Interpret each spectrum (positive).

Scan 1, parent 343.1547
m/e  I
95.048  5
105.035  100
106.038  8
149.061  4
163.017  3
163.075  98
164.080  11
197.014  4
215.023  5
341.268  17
[M+H]+ of C20H22O5; best candidate, uncertain: Di(propylene glycol) dibenzoate, CC(COCC(C)OC(=O)c1ccccc1)OC(=O)c1ccccc1. Estimated probability 0.60. RT = 438 s.
Assigned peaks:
- 163.075 C10H11O2+
- 105.035 C7H5O+
- 95.048 C6H7O+
Possible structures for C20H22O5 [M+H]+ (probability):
- Di(propylene glycol) dibenzoate, CC(COCC(C)OC(=O)c1ccccc1)OC(=O)c1ccccc1: 0.60
- 2-(2-benzoyloxypropoxy)propyl benzoate, CC(COC(=O)c1ccccc1)OCC(C)OC(=O)c1ccccc1: 0.11
- 3-(3-benzoyloxypropoxy)propyl benzoate, O=C(OCCCOCCCOC(=O)c1ccccc1)c1ccccc1: 0.10
- 2-(1-benzoyloxypropan-2-yloxy)propyl benzoate, CC(COC(=O)c1ccccc1)OC(C)COC(=O)c1ccccc1: 0.09
- other: 0.10

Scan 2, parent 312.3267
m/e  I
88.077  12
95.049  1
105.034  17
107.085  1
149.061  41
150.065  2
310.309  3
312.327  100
The ion is C20H42NO+. This scan alone may not settle the call. RT = 534 s

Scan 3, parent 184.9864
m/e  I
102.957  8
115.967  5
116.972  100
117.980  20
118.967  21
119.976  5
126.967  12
Likely inorganic or metal-containing ion. Estimated probability 0.80. RT = 595 s

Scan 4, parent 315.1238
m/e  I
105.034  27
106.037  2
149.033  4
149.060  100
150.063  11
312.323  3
Likely Diethylene glycol dibenzoate, O=C(OCCOCCOC(=O)c1ccccc1)c1ccccc1 or a close isomer (C18H18O5, [M+H]+). Estimated probability 0.89. RT = 557 s.
Assigned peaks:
- 149.060 C9H9O2+
- 105.034 C7H5O+
Possible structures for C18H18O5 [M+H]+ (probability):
- Diethylene glycol dibenzoate, O=C(OCCOCCOC(=O)c1ccccc1)c1ccccc1: 0.42
- other: 0.58

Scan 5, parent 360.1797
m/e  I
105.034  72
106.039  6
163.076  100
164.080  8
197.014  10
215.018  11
[M+NH4]+ of C20H22O5; best candidate, uncertain: Di(propylene glycol) dibenzoate, CC(COCC(C)OC(=O)c1ccccc1)OC(=O)c1ccccc1. Estimated probability 0.62. RT = 404 s.
Assigned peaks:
- 163.076 C10H11O2+
- 105.034 C7H5O+
Possible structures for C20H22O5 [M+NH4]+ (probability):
- Di(propylene glycol) dibenzoate, CC(COCC(C)OC(=O)c1ccccc1)OC(=O)c1ccccc1: 0.62
- 2-(2-benzoyloxypropoxy)propyl benzoate, CC(COC(=O)c1ccccc1)OCC(C)OC(=O)c1ccccc1: 0.14
- 2-(1-benzoyloxypropan-2-yloxy)propyl benzoate, CC(COC(=O)c1ccccc1)OC(C)COC(=O)c1ccccc1: 0.06
- 3-(3-benzoyloxypropoxy)propyl benzoate, O=C(OCCCOCCCOC(=O)c1ccccc1)c1ccccc1: 0.04
- other: 0.14

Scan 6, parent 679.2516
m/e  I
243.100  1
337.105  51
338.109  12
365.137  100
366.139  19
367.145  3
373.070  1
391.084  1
C38H40NaO10+; most likely C19H20O5 as [2M+Na]+. No structure assigned. This ion alone may not settle the call. Estimated probability 0.80. RT = 387 s

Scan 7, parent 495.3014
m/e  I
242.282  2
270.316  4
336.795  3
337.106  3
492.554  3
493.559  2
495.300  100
The ion is C29H45NaO3P+. This ion alone may not settle the call. RT = 559 s

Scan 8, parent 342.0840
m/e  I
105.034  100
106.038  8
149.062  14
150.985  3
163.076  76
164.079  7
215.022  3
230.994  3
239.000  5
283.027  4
Formula candidates: C13H17N3O6P+ (100% of fragment height). RT = 362 s

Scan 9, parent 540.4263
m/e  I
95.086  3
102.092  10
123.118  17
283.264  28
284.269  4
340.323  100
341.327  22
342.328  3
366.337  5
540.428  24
C31H58NO6+; most likely C31H57NO6 as [M+H]+. No structure assigned. Class: Fatty Acyls. Estimated probability 0.81. RT = 467 s.
Assigned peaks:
- 540.428 C31H58NO6+ precursor
- 366.337 C23H44NO2+
- 340.323 C21H42NO2+
- 283.264 C18H35O2+
- 123.118 C9H15+
- 102.092 C5H12NO+
Possible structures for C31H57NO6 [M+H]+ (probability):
- CCCCCCCCCCCCCCCC(=O)OCCN1C(C)(C)CC(OC(=O)CCC(=O)O)CC1(C)C (in silico): 0.23
- other: 0.77

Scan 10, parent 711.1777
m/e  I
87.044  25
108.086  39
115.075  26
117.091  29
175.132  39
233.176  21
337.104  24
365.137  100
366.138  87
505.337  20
By mass alone: 87.044 C4H7O2+. RT = 592 s

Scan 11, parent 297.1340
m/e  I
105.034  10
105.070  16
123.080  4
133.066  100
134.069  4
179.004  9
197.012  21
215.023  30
C15H21O6+; most likely C15H20O6 as [M+H]+. No structure assigned. Estimated probability 0.89. RT = 332 s.
Assigned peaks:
- 133.066 C9H9O+
- 105.070 C8H9+
- 105.034 C7H5O+

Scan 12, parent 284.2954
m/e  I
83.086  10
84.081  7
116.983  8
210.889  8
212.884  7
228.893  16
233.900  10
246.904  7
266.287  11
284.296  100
Tentative composition C18H38NO+. RT = 558 s

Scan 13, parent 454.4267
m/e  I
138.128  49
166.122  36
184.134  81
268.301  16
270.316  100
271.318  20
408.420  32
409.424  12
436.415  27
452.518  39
[M+H]+ of C28H55NO3; a weak lead is 10-(octadecylamino)-10-oxodecanoic acid, CCCCCCCCCCCCCCCCCCNC(=O)CCCCCCCCC(=O)O or something close to it. This scan alone may not settle the call. Estimated probability 0.63. RT = 553 s.
Assigned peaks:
- 436.415 C28H54NO2+ loss of H2O
- 408.420 C27H54NO+ loss of CH2O2
- 270.316 C18H40N+
- 268.301 C18H38N+
- 184.134 C10H18NO2+
- 166.122 C10H16NO+
- 138.128 C9H16N+
Possible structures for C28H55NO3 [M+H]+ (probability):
- 10-(octadecylamino)-10-oxodecanoic acid, CCCCCCCCCCCCCCCCCCNC(=O)CCCCCCCCC(=O)O: 0.63
- other: 0.37

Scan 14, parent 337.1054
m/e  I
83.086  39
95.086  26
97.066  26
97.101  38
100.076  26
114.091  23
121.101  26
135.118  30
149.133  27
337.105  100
Tentative composition C18H18NaO5+. This scan alone may not settle the call. Estimated probability 0.83. RT = 553 s.
Assigned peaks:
- 337.105 C18H18NaO5+ precursor
- 135.118 C10H15+
- 121.101 C9H13+
- 97.101 C7H13+
- 97.066 C6H9O+
- 95.086 C7H11+
- 83.086 C6H11+

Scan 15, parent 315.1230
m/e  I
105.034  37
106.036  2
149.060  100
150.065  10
Likely Diethylene glycol dibenzoate, O=C(OCCOCCOC(=O)c1ccccc1)c1ccccc1 or a close isomer (C18H18O5, [M+H]+). Estimated probability 0.89. RT = 490 s.
Assigned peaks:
- 149.060 C9H9O2+
- 105.034 C7H5O+
Possible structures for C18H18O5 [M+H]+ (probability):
- Diethylene glycol dibenzoate, O=C(OCCOCCOC(=O)c1ccccc1)c1ccccc1: 0.42
- other: 0.58

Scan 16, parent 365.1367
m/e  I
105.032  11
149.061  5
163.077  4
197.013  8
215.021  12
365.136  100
C20H22NaO5+; most likely C20H22O5 as [M+Na]+. No structure assigned. This scan alone may not settle the call. Estimated probability 0.79. RT = 423 s.
Assigned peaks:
- 365.136 C20H22NaO5+ precursor
- 163.077 C10H11O2+
- 149.061 C9H9O2+
Possible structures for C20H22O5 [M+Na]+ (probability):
- Di(propylene glycol) dibenzoate, CC(COCC(C)OC(=O)c1ccccc1)OC(=O)c1ccccc1: 0.20
- 2-(2-benzoyloxypropoxy)propyl benzoate, CC(COC(=O)c1ccccc1)OCC(C)OC(=O)c1ccccc1: 0.11
- 3-(3-benzoyloxypropoxy)propyl benzoate, O=C(OCCCOCCCOC(=O)c1ccccc1)c1ccccc1: 0.08
- other: 0.61

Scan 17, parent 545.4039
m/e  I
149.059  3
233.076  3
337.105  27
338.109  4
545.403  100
Tentative composition C28H58NaO8+. This ion alone may not settle the call. RT = 480 s

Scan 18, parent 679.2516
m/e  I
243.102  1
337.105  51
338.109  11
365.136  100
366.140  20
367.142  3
Formula candidates: C40H39O10+ (100% of fragment height). RT = 545 s

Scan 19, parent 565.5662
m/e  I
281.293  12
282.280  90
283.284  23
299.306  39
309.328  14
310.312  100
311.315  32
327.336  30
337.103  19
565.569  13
Likely N-[2-(hexadecanoylamino)ethyl]octadecanamide, CCCCCCCCCCCCCCCCCC(=O)NCCNC(=O)CCCCCCCCCCCCCCC or a close isomer (C36H72N2O2, [M+H]+). Class: Fatty Acyls. Estimated probability 0.73. RT = 570 s.
Assigned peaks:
- 565.569 C36H73N2O2+ precursor
- 327.336 C20H43N2O+
- 310.312 C20H40NO+
- 309.328 C20H41N2+
- 299.306 C18H39N2O+
- 282.280 C18H36NO+
- 281.293 C18H37N2+
Possible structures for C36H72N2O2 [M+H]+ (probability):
- N-[2-(hexadecanoylamino)ethyl]octadecanamide, CCCCCCCCCCCCCCCCCC(=O)NCCNC(=O)CCCCCCCCCCCCCCC: 0.73
- other: 0.27

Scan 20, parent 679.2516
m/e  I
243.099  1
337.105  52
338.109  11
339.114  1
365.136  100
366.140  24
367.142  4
Formula candidates: C40H39O10+ (100% of fragment height). RT = 326 s

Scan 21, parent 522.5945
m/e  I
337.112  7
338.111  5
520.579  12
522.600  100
Tentative composition C36H76N+. RT = 541 s

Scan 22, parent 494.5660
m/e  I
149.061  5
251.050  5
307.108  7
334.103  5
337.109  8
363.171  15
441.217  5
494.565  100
Tentative composition C34H72N+. This scan alone may not settle the call. RT = 487 s

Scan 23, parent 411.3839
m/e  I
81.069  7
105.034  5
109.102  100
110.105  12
C26H51O3+; most likely C26H50O3 as [M+H]+. No structure assigned. This scan alone may not settle the call. Estimated probability 0.88. RT = 557 s.
Assigned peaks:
- 109.102 C8H13+
- 81.069 C6H9+

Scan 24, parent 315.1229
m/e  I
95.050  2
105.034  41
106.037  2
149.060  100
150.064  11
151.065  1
Likely Diethylene glycol dibenzoate, O=C(OCCOCCOC(=O)c1ccccc1)c1ccccc1 or a close isomer (C18H18O5, [M+H]+). Estimated probability 0.89. RT = 426 s.
Assigned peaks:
- 149.060 C9H9O2+
- 105.034 C7H5O+
Possible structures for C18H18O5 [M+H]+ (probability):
- Diethylene glycol dibenzoate, O=C(OCCOCCOC(=O)c1ccccc1)c1ccccc1: 0.42
- other: 0.58

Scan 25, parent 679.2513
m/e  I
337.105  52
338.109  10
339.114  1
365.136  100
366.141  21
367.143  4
Formula candidates: C40H39O10+ (100% of fragment height). RT = 514 s

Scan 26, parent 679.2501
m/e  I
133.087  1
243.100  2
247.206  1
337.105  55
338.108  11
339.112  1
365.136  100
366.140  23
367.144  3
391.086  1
Formula candidates: C29H43O18+ (100% of fragment height). RT = 418 s

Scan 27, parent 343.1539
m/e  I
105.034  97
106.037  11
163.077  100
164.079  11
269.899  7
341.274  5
[M+H]+ of C20H22O5; best candidate, uncertain: Di(propylene glycol) dibenzoate, CC(COCC(C)OC(=O)c1ccccc1)OC(=O)c1ccccc1. Class: Benzene and substituted derivatives. Estimated probability 0.61. RT = 580 s.
Assigned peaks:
- 163.077 C10H11O2+
- 105.034 C7H5O+
Possible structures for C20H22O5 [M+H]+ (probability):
- Di(propylene glycol) dibenzoate, CC(COCC(C)OC(=O)c1ccccc1)OC(=O)c1ccccc1: 0.61
- 2-(2-benzoyloxypropoxy)propyl benzoate, CC(COC(=O)c1ccccc1)OCC(C)OC(=O)c1ccccc1: 0.11
- 3-(3-benzoyloxypropoxy)propyl benzoate, O=C(OCCCOCCCOC(=O)c1ccccc1)c1ccccc1: 0.10
- 2-(1-benzoyloxypropan-2-yloxy)propyl benzoate, CC(COC(=O)c1ccccc1)OC(C)COC(=O)c1ccccc1: 0.09
- other: 0.09

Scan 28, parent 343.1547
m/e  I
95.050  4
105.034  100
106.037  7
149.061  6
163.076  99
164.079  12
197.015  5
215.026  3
[M+H]+ of C20H22O5; best candidate, uncertain: Di(propylene glycol) dibenzoate, CC(COCC(C)OC(=O)c1ccccc1)OC(=O)c1ccccc1. Class: Benzene and substituted derivatives. Estimated probability 0.60. RT = 461 s.
Assigned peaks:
- 163.076 C10H11O2+
- 149.061 C9H9O2+
- 105.034 C7H5O+
Possible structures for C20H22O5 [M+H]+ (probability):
- Di(propylene glycol) dibenzoate, CC(COCC(C)OC(=O)c1ccccc1)OC(=O)c1ccccc1: 0.60
- 2-(2-benzoyloxypropoxy)propyl benzoate, CC(COC(=O)c1ccccc1)OCC(C)OC(=O)c1ccccc1: 0.11
- 3-(3-benzoyloxypropoxy)propyl benzoate, O=C(OCCCOCCCOC(=O)c1ccccc1)c1ccccc1: 0.10
- 2-(1-benzoyloxypropan-2-yloxy)propyl benzoate, CC(COC(=O)c1ccccc1)OC(C)COC(=O)c1ccccc1: 0.09
- other: 0.10

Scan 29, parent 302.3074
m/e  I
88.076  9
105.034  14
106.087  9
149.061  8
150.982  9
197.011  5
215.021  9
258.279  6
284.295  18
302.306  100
C18H40NO2+; most likely C18H39NO2 as [M+H]+. No structure assigned. RT = 364 s

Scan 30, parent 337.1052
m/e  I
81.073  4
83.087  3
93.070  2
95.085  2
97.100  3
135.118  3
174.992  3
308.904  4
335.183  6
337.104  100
Tentative composition C18H18NaO5+. This scan alone may not settle the call. Estimated probability 0.70. RT = 574 s.
Assigned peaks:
- 337.104 C18H18NaO5+ precursor
- 135.118 C10H15+
- 97.100 C7H13+
- 93.070 C7H9+
- 83.087 C6H11+

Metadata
MS platform: maXis
Run type: blank
Method: C18 RP-UPLC maXis Impact positive mode
Tags: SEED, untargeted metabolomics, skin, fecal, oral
